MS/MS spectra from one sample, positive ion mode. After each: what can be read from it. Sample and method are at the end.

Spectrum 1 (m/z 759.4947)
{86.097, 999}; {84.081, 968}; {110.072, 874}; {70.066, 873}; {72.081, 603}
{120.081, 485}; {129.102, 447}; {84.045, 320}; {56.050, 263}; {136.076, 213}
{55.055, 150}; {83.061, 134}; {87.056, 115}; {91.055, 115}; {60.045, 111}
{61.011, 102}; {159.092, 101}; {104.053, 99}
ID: By mass alone: 159.092 C10H11N2+, 120.081 C8H10N+, 110.072 C5H8N3+, 91.055 C7H7+, 87.056 C3H7N2O+, 86.097 C5H12N+, 84.081 C5H10N+, 84.045 C4H6NO+, 83.061 C4H7N2+, 72.081 C4H10N+, 70.066 C4H8N+, 60.045 C2H6NO+, 56.050 C3H6N+, 55.055 C4H7+. Commonly read as 120.081 (phenylalanine immonium), 110.072 (histidine immonium), 84.081 (lysine or pipecolate immonium), though other structures fit. No confident formula. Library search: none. RT = 155 s

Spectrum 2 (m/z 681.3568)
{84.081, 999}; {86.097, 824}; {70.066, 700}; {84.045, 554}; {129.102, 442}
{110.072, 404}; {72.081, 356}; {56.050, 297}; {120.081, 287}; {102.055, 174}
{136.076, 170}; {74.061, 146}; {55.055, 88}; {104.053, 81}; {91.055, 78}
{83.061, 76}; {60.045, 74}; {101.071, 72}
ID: By mass alone: 120.081 C8H10N+, 110.072 C5H8N3+, 102.055 C4H8NO2+, 101.071 C4H9N2O+, 91.055 C7H7+, 86.097 C5H12N+, 84.081 C5H10N+, 84.045 C4H6NO+, 83.061 C4H7N2+, 74.061 C3H8NO+, 72.081 C4H10N+, 70.066 C4H8N+, 60.045 C2H6NO+, 56.050 C3H6N+, 55.055 C4H7+. Commonly read as 120.081 (phenylalanine immonium), 110.072 (histidine immonium), 86.097 (leucine or isoleucine immonium), though other structures fit. No confident formula. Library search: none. RT = 145 s

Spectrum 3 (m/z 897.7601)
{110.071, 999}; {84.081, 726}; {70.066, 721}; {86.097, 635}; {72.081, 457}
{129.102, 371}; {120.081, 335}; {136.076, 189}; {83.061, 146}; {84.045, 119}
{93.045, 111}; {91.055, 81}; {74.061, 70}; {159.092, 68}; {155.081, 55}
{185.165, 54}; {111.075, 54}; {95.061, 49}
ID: By mass alone: 159.092 C10H11N2+, 120.081 C8H10N+, 110.071 C5H8N3+, 93.045 C5H5N2+, 91.055 C7H7+, 86.097 C5H12N+, 84.081 C5H10N+, 84.045 C4H6NO+, 83.061 C4H7N2+, 74.061 C3H8NO+, 72.081 C4H10N+, 70.066 C4H8N+. Commonly read as 120.081 (phenylalanine immonium), 110.071 (histidine immonium), 86.097 (leucine or isoleucine immonium), though other structures fit. No confident formula. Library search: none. RT = 148 s

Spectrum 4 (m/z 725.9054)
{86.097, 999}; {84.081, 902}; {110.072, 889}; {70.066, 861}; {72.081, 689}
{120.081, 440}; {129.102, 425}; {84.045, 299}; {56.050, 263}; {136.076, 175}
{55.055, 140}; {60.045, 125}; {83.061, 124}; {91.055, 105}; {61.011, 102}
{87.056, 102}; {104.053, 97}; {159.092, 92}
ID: By mass alone: 159.092 C10H11N2+, 136.076 C8H10NO+, 120.081 C8H10N+, 110.072 C5H8N3+, 91.055 C7H7+, 87.056 C3H7N2O+, 86.097 C5H12N+, 84.081 C5H10N+, 84.045 C4H6NO+, 83.061 C4H7N2+, 72.081 C4H10N+, 70.066 C4H8N+, 60.045 C2H6NO+, 56.050 C3H6N+, 55.055 C4H7+. Commonly read as 136.076 (tyrosine immonium), 120.081 (phenylalanine immonium), 110.072 (histidine immonium), though other structures fit. No confident formula. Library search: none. RT = 153 s

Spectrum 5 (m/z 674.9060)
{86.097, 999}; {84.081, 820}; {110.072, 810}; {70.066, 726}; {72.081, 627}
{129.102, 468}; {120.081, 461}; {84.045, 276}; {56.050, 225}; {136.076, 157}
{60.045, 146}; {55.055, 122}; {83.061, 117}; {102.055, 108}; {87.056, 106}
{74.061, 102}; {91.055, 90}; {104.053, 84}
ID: By mass alone: 136.076 C8H10NO+, 120.081 C8H10N+, 110.072 C5H8N3+, 102.055 C4H8NO2+, 91.055 C7H7+, 87.056 C3H7N2O+, 86.097 C5H12N+, 84.081 C5H10N+, 84.045 C4H6NO+, 83.061 C4H7N2+, 74.061 C3H8NO+, 72.081 C4H10N+, 70.066 C4H8N+, 60.045 C2H6NO+, 56.050 C3H6N+, 55.055 C4H7+. Commonly read as 136.076 (tyrosine immonium), 120.081 (phenylalanine immonium), 110.072 (histidine immonium), though other structures fit. No confident formula. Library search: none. RT = 156 s

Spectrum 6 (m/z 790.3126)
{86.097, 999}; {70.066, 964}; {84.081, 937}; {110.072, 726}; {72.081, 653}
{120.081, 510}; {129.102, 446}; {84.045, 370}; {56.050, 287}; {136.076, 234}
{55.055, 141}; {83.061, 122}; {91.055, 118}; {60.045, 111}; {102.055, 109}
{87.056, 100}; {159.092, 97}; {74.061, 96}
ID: By mass alone: 159.092 C10H11N2+, 136.076 C8H10NO+, 120.081 C8H10N+, 110.072 C5H8N3+, 102.055 C4H8NO2+, 91.055 C7H7+, 87.056 C3H7N2O+, 86.097 C5H12N+, 84.081 C5H10N+, 84.045 C4H6NO+, 83.061 C4H7N2+, 74.061 C3H8NO+, 72.081 C4H10N+, 70.066 C4H8N+, 60.045 C2H6NO+, 56.050 C3H6N+, 55.055 C4H7+. Commonly read as 136.076 (tyrosine immonium), 120.081 (phenylalanine immonium), 110.072 (histidine immonium), though other structures fit. No confident formula. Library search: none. RT = 153 s

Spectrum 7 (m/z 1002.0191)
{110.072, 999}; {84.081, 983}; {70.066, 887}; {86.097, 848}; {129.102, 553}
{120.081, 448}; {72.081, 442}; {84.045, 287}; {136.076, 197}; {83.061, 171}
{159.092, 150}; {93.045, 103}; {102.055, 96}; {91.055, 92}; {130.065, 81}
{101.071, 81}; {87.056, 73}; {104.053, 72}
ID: By mass alone: 159.092 C10H11N2+, 136.076 C8H10NO+, 130.065 C9H8N+, 120.081 C8H10N+, 110.072 C5H8N3+, 102.055 C4H8NO2+, 101.071 C4H9N2O+, 93.045 C5H5N2+, 91.055 C7H7+, 87.056 C3H7N2O+, 86.097 C5H12N+, 84.081 C5H10N+, 84.045 C4H6NO+, 83.061 C4H7N2+, 72.081 C4H10N+, 70.066 C4H8N+. Commonly read as 136.076 (tyrosine immonium), 120.081 (phenylalanine immonium), 110.072 (histidine immonium), though other structures fit. No confident formula. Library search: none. RT = 158 s

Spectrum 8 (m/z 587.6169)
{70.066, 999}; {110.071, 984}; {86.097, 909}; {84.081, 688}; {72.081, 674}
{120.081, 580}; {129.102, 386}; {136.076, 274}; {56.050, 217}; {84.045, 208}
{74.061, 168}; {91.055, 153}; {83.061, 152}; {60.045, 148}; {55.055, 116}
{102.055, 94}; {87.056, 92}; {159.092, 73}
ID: By mass alone: 159.092 C10H11N2+, 136.076 C8H10NO+, 120.081 C8H10N+, 110.071 C5H8N3+, 102.055 C4H8NO2+, 91.055 C7H7+, 87.056 C3H7N2O+, 86.097 C5H12N+, 84.081 C5H10N+, 84.045 C4H6NO+, 83.061 C4H7N2+, 74.061 C3H8NO+, 72.081 C4H10N+, 70.066 C4H8N+, 60.045 C2H6NO+, 56.050 C3H6N+, 55.055 C4H7+. Commonly read as 136.076 (tyrosine immonium), 120.081 (phenylalanine immonium), 110.071 (histidine immonium), though other structures fit. No confident formula. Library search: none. RT = 157 s

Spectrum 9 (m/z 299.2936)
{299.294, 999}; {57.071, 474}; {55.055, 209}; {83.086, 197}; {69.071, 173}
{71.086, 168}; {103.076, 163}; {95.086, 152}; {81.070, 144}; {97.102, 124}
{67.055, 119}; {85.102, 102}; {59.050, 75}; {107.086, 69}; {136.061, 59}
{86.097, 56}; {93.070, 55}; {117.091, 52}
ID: By mass alone: 117.091 C6H13O2+, 103.076 C5H11O2+, 97.102 C7H13+, 95.086 C7H11+, 93.070 C7H9+, 86.097 C5H12N+, 85.102 C6H13+, 83.086 C6H11+, 81.070 C6H9+, 71.086 C5H11+, 69.071 C5H9+, 67.055 C5H7+, 59.050 C3H7O+, 57.071 C4H9+, 55.055 C4H7+. No confident formula. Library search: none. RT = 4 s

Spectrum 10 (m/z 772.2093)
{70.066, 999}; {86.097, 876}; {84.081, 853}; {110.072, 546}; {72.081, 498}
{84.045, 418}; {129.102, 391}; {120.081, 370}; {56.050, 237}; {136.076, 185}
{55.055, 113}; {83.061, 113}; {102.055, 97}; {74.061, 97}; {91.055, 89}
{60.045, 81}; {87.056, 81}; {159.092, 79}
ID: By mass alone: 159.092 C10H11N2+, 120.081 C8H10N+, 110.072 C5H8N3+, 102.055 C4H8NO2+, 91.055 C7H7+, 87.056 C3H7N2O+, 86.097 C5H12N+, 84.081 C5H10N+, 84.045 C4H6NO+, 83.061 C4H7N2+, 74.061 C3H8NO+, 72.081 C4H10N+, 70.066 C4H8N+, 60.045 C2H6NO+, 56.050 C3H6N+, 55.055 C4H7+. Commonly read as 120.081 (phenylalanine immonium), 110.072 (histidine immonium), 84.081 (lysine or pipecolate immonium), though other structures fit. No confident formula. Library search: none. RT = 155 s

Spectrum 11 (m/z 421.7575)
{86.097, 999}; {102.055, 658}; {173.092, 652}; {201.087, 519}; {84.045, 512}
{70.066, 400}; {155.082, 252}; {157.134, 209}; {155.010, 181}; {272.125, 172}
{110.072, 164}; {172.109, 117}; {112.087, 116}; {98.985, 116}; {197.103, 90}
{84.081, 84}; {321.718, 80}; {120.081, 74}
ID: By mass alone: 173.092 C7H13N2O3+, 172.109 C7H14N3O2+, 157.134 C8H17N2O+, 155.082 C7H11N2O2+, 120.081 C8H10N+, 112.087 C5H10N3+, 110.072 C5H8N3+, 102.055 C4H8NO2+, 86.097 C5H12N+, 84.081 C5H10N+, 84.045 C4H6NO+, 70.066 C4H8N+. Commonly read as 110.072 (histidine immonium), 86.097 (leucine or isoleucine immonium), 84.045 (glutamate or glutamine fragment), though other structures fit. No confident formula. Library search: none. RT = 156 s

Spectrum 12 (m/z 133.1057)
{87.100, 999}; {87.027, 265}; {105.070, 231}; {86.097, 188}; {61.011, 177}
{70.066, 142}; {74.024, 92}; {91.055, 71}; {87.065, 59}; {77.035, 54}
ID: Precursor loses CH2O2 to 87.100. No confident formula. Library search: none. RT = 142 s

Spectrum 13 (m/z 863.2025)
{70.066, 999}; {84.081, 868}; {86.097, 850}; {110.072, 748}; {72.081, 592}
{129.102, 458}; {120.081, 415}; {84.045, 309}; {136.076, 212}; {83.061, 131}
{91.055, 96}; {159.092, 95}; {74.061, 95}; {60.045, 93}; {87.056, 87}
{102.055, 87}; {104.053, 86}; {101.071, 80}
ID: By mass alone: 159.092 C10H11N2+, 136.076 C8H10NO+, 120.081 C8H10N+, 110.072 C5H8N3+, 102.055 C4H8NO2+, 101.071 C4H9N2O+, 91.055 C7H7+, 87.056 C3H7N2O+, 86.097 C5H12N+, 84.081 C5H10N+, 84.045 C4H6NO+, 83.061 C4H7N2+, 74.061 C3H8NO+, 72.081 C4H10N+, 70.066 C4H8N+, 60.045 C2H6NO+. Commonly read as 136.076 (tyrosine immonium), 120.081 (phenylalanine immonium), 110.072 (histidine immonium), though other structures fit. No confident formula. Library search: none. RT = 160 s

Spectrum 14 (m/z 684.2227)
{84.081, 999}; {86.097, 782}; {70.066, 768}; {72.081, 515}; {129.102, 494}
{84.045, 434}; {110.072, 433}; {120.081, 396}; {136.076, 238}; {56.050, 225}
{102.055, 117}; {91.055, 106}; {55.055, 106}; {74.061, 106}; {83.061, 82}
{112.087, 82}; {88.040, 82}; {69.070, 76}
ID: By mass alone: 120.081 C8H10N+, 112.087 C5H10N3+, 110.072 C5H8N3+, 102.055 C4H8NO2+, 91.055 C7H7+, 88.040 C3H6NO2+, 86.097 C5H12N+, 84.081 C5H10N+, 84.045 C4H6NO+, 83.061 C4H7N2+, 74.061 C3H8NO+, 72.081 C4H10N+, 70.066 C4H8N+, 69.070 C5H9+, 56.050 C3H6N+, 55.055 C4H7+. Commonly read as 120.081 (phenylalanine immonium), 110.072 (histidine immonium), 86.097 (leucine or isoleucine immonium), though other structures fit. Ranked ion formulas (unconfirmed): C29H38N3O16+, score 0.47. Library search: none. RT = 145 s

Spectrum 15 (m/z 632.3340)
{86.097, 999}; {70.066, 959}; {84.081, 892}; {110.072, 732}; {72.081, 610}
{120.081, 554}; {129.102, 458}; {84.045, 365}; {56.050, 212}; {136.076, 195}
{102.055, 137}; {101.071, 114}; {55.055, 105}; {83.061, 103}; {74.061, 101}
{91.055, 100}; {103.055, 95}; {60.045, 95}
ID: By mass alone: 136.076 C8H10NO+, 120.081 C8H10N+, 110.072 C5H8N3+, 103.055 C8H7+, 102.055 C4H8NO2+, 101.071 C4H9N2O+, 91.055 C7H7+, 86.097 C5H12N+, 84.081 C5H10N+, 84.045 C4H6NO+, 83.061 C4H7N2+, 74.061 C3H8NO+, 72.081 C4H10N+, 70.066 C4H8N+, 60.045 C2H6NO+, 56.050 C3H6N+, 55.055 C4H7+. Commonly read as 136.076 (tyrosine immonium), 120.081 (phenylalanine immonium), 110.072 (histidine immonium), though other structures fit. No confident formula. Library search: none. RT = 158 s

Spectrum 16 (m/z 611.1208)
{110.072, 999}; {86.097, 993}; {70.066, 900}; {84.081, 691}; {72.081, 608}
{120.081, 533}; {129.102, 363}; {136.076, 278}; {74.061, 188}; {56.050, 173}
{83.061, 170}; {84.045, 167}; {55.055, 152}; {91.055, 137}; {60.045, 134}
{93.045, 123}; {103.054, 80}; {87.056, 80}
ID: By mass alone: 136.076 C8H10NO+, 120.081 C8H10N+, 110.072 C5H8N3+, 103.054 C8H7+, 93.045 C5H5N2+, 91.055 C7H7+, 87.056 C3H7N2O+, 86.097 C5H12N+, 84.081 C5H10N+, 84.045 C4H6NO+, 83.061 C4H7N2+, 74.061 C3H8NO+, 72.081 C4H10N+, 70.066 C4H8N+, 60.045 C2H6NO+, 56.050 C3H6N+, 55.055 C4H7+. Commonly read as 136.076 (tyrosine immonium), 120.081 (phenylalanine immonium), 110.072 (histidine immonium), though other structures fit. Ranked ion formulas (unconfirmed): C20H28N4O16P+, score 0.11. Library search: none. RT = 147 s

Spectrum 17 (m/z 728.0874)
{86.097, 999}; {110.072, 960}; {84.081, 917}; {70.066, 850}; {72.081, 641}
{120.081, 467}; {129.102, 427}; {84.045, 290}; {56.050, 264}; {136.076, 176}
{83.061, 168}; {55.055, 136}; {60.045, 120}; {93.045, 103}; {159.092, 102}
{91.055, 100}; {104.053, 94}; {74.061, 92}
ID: By mass alone: 159.092 C10H11N2+, 136.076 C8H10NO+, 120.081 C8H10N+, 110.072 C5H8N3+, 93.045 C5H5N2+, 91.055 C7H7+, 86.097 C5H12N+, 84.081 C5H10N+, 84.045 C4H6NO+, 83.061 C4H7N2+, 74.061 C3H8NO+, 72.081 C4H10N+, 70.066 C4H8N+, 60.045 C2H6NO+, 56.050 C3H6N+, 55.055 C4H7+. Commonly read as 136.076 (tyrosine immonium), 120.081 (phenylalanine immonium), 110.072 (histidine immonium), though other structures fit. No confident formula. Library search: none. RT = 153 s

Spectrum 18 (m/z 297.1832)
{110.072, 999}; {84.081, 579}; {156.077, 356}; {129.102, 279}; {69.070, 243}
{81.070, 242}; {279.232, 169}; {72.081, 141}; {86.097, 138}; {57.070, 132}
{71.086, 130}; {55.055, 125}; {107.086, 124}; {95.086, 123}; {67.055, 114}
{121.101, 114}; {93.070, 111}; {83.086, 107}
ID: By mass alone: 121.101 C9H13+, 110.072 C5H8N3+, 107.086 C8H11+, 95.086 C7H11+, 93.070 C7H9+, 86.097 C5H12N+, 84.081 C5H10N+, 83.086 C6H11+, 81.070 C6H9+, 72.081 C4H10N+, 71.086 C5H11+, 69.070 C5H9+, 67.055 C5H7+, 57.070 C4H9+, 55.055 C4H7+. Commonly read as 110.072 (histidine immonium), 84.081 (lysine or pipecolate immonium), though other structures fit. No confident formula. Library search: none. RT = 118 s

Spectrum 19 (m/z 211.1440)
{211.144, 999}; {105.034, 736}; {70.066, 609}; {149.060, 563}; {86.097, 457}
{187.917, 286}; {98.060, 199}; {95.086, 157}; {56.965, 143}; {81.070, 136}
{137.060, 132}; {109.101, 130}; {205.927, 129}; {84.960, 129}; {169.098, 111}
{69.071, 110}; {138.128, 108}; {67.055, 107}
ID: Best ion formula, uncertain: C11H19N2O2+. RT = 28 s.
Fragment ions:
211.144 precursor
169.098 C8H13N2O2+ loss of C3H6
138.128 C9H16N+ loss of C2H3NO2
137.060 C8H9O2+ loss of C3H10N2
109.101 C8H13+
105.034 C7H5O+
98.060 C5H8NO+
95.086 C7H11+
86.097 C5H12N+
81.070 C6H9+
70.066 C4H8N+
69.071 C5H9+
67.055 C5H7+

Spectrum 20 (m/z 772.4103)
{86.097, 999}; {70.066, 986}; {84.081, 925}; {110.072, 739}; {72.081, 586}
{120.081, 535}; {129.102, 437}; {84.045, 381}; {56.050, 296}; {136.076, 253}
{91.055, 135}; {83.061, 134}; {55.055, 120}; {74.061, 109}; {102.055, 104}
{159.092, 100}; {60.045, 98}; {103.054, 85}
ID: By mass alone: 159.092 C10H11N2+, 136.076 C8H10NO+, 120.081 C8H10N+, 110.072 C5H8N3+, 103.054 C8H7+, 102.055 C4H8NO2+, 91.055 C7H7+, 86.097 C5H12N+, 84.081 C5H10N+, 84.045 C4H6NO+, 83.061 C4H7N2+, 74.061 C3H8NO+, 72.081 C4H10N+, 70.066 C4H8N+, 60.045 C2H6NO+, 56.050 C3H6N+, 55.055 C4H7+. Commonly read as 136.076 (tyrosine immonium), 120.081 (phenylalanine immonium), 110.072 (histidine immonium), though other structures fit. No confident formula. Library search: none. RT = 153 s

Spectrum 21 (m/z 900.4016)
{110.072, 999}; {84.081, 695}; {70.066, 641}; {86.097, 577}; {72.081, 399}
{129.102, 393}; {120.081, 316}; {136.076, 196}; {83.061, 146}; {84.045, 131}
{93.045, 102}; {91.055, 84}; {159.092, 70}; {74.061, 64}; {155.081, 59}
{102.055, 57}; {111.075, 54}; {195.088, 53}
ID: By mass alone: 159.092 C10H11N2+, 136.076 C8H10NO+, 120.081 C8H10N+, 110.072 C5H8N3+, 102.055 C4H8NO2+, 93.045 C5H5N2+, 91.055 C7H7+, 86.097 C5H12N+, 84.081 C5H10N+, 84.045 C4H6NO+, 83.061 C4H7N2+, 74.061 C3H8NO+, 72.081 C4H10N+, 70.066 C4H8N+. Commonly read as 136.076 (tyrosine immonium), 120.081 (phenylalanine immonium), 110.072 (histidine immonium), though other structures fit. No confident formula. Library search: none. RT = 146 s

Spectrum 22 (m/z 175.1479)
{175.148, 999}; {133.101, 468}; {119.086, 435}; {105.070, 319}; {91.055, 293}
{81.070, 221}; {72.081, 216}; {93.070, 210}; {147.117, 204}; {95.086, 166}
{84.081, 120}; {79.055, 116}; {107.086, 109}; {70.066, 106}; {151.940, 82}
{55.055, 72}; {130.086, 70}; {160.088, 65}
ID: Precursor loses C2H4 to 147.117, C3H6 to 133.101, C4H8 to 119.086, C5H8 to 107.086. By mass alone: 147.117 C11H15+, 133.101 C10H13+, 119.086 C9H11+, 107.086 C8H11+, 105.070 C8H9+, 95.086 C7H11+, 93.070 C7H9+, 91.055 C7H7+, 81.070 C6H9+, 79.055 C6H7+, 55.055 C4H7+. Commonly read as 91.055 (benzyl or tropylium), though other structures fit. No confident formula. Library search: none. RT = 160 s

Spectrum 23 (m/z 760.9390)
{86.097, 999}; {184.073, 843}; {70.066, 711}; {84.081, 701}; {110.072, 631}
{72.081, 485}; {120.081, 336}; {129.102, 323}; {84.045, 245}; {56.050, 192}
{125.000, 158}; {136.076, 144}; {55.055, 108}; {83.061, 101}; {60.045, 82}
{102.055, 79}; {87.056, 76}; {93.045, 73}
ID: By mass alone: 136.076 C8H10NO+, 120.081 C8H10N+, 110.072 C5H8N3+, 102.055 C4H8NO2+, 93.045 C5H5N2+, 87.056 C3H7N2O+, 86.097 C5H12N+, 84.081 C5H10N+, 84.045 C4H6NO+, 83.061 C4H7N2+, 72.081 C4H10N+, 70.066 C4H8N+, 60.045 C2H6NO+, 56.050 C3H6N+, 55.055 C4H7+. Commonly read as 120.081 (phenylalanine immonium), 110.072 (histidine immonium), 84.081 (lysine or pipecolate immonium), though other structures fit. No confident formula. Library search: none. RT = 162 s

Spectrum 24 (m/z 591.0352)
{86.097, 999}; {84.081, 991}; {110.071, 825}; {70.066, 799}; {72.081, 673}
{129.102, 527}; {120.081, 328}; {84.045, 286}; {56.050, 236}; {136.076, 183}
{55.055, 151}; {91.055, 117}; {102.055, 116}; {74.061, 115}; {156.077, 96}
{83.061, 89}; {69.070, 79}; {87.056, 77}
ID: Best ion formula, uncertain: C24H16BrN8O6+. RT = 154 s

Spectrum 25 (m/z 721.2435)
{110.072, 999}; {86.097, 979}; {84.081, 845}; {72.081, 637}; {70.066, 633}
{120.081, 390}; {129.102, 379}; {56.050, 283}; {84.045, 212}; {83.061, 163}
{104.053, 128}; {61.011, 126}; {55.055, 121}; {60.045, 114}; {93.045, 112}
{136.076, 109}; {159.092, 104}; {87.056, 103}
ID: By mass alone: 159.092 C10H11N2+, 136.076 C8H10NO+, 120.081 C8H10N+, 110.072 C5H8N3+, 93.045 C5H5N2+, 87.056 C3H7N2O+, 86.097 C5H12N+, 84.081 C5H10N+, 84.045 C4H6NO+, 83.061 C4H7N2+, 72.081 C4H10N+, 70.066 C4H8N+, 60.045 C2H6NO+, 56.050 C3H6N+, 55.055 C4H7+. Commonly read as 120.081 (phenylalanine immonium), 110.072 (histidine immonium), 86.097 (leucine or isoleucine immonium), though other structures fit. No confident formula. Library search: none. RT = 152 s

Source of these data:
Instrument: Q Exactive Plus
This injection: method: C8 column, positive mode, Q Exactive Plus; run type: blank
Study: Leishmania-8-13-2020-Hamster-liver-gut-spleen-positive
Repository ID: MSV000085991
